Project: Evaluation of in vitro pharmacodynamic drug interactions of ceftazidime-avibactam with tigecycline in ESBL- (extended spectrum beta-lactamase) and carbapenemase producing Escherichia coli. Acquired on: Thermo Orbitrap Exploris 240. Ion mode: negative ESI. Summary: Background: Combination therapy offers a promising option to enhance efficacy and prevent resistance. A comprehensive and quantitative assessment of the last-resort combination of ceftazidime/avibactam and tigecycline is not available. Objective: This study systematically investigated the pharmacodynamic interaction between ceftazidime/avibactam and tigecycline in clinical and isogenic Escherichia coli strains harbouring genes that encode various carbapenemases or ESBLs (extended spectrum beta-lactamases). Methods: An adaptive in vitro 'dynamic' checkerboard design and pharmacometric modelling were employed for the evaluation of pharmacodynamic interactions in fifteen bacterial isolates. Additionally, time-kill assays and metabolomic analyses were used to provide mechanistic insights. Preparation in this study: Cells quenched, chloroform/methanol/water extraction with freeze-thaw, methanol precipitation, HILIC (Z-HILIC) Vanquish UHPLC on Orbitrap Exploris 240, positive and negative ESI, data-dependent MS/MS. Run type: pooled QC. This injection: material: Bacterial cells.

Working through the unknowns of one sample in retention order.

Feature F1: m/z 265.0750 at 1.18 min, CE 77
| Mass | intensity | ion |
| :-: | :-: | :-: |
| 101.086 | 8 |  |
| 96.960 | 100 | HO4S- |
| 79.958 | 19 |  |
| 59.014 | 28 | C2H3O2- |
| 56.935 | 9 |  |
| 54.891 | 9 |  |
Identity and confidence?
Ion formula probably C10H17O6S-.

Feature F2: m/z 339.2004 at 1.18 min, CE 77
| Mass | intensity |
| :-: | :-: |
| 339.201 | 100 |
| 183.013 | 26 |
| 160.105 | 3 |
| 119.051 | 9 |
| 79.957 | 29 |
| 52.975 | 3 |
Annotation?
Likely calcium adduct ion: CaC13H35N2O3S-.

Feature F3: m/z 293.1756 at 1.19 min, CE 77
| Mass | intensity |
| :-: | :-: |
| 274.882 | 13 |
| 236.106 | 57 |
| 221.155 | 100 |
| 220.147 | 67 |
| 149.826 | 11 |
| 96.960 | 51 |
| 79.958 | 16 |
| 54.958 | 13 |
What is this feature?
Candidate ion formulas, none certain: C17H25O4- (score 0.78, explains 54%). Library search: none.

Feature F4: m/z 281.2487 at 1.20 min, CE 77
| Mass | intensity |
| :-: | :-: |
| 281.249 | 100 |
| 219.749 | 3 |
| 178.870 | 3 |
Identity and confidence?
Ion formula probably C18H33O2-. A better scan would help confirm this.

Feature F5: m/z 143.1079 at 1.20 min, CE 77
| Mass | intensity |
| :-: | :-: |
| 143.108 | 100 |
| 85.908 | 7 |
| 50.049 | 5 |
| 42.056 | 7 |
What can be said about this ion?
Composition C8H15O2-; not identified further.

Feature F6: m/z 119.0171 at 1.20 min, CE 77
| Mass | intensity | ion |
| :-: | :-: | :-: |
| 119.017 | 100 | precursor |
| 101.007 | 8 | C4H5OS- |
| 94.981 | 4 |  |
| 76.970 | 59 | CHO2S- |
| 60.975 | 17 | CHOS- |
| 59.967 | 8 |  |
| 41.981 | 4 |  |
What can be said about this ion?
Ion formula probably C4H7O2S-. Likely class: Sulfonyls.

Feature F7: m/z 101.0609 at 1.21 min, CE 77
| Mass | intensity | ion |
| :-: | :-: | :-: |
| 101.061 | 100 | precursor |
| 83.931 | 6 |  |
| 73.030 | 6 | C3H5O2- |
| 59.014 | 4 | C2H3O2- |
| 53.069 | 3 |  |
Identity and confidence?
Ion C5H9O2-, likely [M-H]- of C5H10O2; structure open.
Candidates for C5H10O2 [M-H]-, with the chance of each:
- 2-methylbutanoate, CCC(C)C(=O)O: 0.34
- Pivalic acid, CC(C)(C)C(=O)O: 0.09
- Ethyl propionate, CCOC(=O)CC: 0.06
- not listed: 0.51

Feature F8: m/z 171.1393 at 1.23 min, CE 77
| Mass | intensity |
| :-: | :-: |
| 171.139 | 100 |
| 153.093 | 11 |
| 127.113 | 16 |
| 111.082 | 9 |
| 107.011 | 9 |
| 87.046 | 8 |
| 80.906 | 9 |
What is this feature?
Ion C10H19O2-, likely [M-H]- of C10H20O2; structure open. The spectrum may be mixed.

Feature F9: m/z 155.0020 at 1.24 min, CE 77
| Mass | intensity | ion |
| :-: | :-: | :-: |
| 76.970 | 100 | CHO2S- |
| 76.074 | 48 |  |
| 66.973 | 51 |  |
Which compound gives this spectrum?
Ion formula probably C3H7O5S-.
Candidates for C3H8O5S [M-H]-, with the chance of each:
- methyl 2,2-dihydroxyethanesulfonate, COS(=O)(=O)CC(O)O: 0.14
- not listed: 0.86

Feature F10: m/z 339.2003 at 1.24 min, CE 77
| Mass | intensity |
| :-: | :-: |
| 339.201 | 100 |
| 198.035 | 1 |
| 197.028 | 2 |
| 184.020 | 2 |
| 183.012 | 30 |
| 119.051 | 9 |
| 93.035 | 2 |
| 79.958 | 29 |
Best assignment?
Likely calcium adduct ion: CaC13H35N2O3S-.

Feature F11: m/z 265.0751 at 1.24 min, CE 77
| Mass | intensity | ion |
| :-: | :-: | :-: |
| 115.119 | 3 |  |
| 96.960 | 100 | HO4S- |
| 95.953 | 5 |  |
| 79.957 | 31 |  |
| 59.014 | 15 | C2H3O2- |
What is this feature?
Ion formula probably C10H17O6S-.

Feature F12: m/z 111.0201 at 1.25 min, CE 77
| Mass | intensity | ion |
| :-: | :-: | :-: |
| 111.020 | 96 | precursor |
| 41.999 | 100 | CNO- |
Annotation?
Composition C4H3N2O2-; not identified further. A better scan would help confirm this.

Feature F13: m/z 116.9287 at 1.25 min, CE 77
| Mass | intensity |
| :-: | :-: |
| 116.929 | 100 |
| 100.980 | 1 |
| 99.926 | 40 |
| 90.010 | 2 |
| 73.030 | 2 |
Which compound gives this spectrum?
Reads as inorganic or metal-containing ion.

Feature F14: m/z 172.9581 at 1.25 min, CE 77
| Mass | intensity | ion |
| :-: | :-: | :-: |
| 172.959 | 8 | precursor |
| 154.948 | 100 | C2H3O4S2- |
| 136.937 | 5 | C2HO3S2- |
| 133.087 | 2 |  |
| 76.970 | 33 | CHO2S- |
Best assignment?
Ion formula probably C2H5O5S2-. A better scan would help confirm this.

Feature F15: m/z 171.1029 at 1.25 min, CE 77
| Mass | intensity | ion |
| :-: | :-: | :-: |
| 171.103 | 100 | precursor |
| 153.093 | 29 | C9H13O2- |
| 129.045 | 19 |  |
| 127.114 | 16 | C8H15O- |
| 111.082 | 20 | C7H11O- |
| 65.015 | 33 |  |
| 59.014 | 19 | C2H3O2- |
Which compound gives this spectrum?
Composition C9H15O3-; not identified further. The spectrum may be mixed.

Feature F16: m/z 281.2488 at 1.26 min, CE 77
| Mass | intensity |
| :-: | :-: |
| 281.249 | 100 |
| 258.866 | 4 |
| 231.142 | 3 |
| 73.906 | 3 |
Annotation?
Composition C18H33O2-; not identified further. Possibly formed in the source.
